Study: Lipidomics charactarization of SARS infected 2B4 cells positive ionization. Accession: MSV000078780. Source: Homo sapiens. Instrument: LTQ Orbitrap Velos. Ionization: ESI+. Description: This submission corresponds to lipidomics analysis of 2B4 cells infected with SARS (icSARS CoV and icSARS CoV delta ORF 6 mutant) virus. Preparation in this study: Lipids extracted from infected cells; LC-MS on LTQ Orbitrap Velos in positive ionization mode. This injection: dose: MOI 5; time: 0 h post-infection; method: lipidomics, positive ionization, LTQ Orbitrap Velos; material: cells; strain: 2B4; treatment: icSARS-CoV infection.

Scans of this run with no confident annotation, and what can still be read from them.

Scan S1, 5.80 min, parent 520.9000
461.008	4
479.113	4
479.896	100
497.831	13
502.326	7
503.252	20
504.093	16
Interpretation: Likely inorganic or metal-containing ion. A better scan would help confirm this. Estimated probability 0.78.

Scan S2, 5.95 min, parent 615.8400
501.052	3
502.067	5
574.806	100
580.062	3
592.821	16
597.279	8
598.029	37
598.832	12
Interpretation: Likely inorganic or metal-containing ion. A better scan would help confirm this. Estimated probability 0.78.

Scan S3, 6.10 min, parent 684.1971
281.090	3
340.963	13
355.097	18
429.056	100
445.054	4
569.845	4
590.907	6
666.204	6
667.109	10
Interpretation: Likely siloxane background ion. A better scan would help confirm this. Estimated probability 0.93.

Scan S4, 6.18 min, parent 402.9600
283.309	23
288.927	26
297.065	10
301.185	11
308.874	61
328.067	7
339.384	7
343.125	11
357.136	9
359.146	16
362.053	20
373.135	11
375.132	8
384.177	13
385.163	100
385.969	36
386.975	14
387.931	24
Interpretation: Likely inorganic or metal-containing ion. A better scan would help confirm this. Estimated probability 0.78.

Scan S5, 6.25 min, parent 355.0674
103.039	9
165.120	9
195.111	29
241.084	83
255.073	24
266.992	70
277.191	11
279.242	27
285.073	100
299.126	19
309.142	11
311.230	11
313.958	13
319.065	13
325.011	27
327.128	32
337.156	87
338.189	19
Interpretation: Likely siloxane background ion. A better scan would help confirm this. Estimated probability 0.93.

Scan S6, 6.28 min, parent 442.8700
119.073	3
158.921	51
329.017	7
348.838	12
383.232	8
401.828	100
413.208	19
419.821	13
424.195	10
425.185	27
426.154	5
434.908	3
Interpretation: Likely inorganic or metal-containing ion. A better scan would help confirm this. Estimated probability 0.68.

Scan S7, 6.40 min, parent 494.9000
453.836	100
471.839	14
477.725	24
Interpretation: Likely inorganic or metal-containing ion. Estimated probability 0.80.

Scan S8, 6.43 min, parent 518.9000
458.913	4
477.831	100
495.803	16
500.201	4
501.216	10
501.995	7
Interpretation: Likely inorganic or metal-containing ion. A better scan would help confirm this. Estimated probability 0.76.
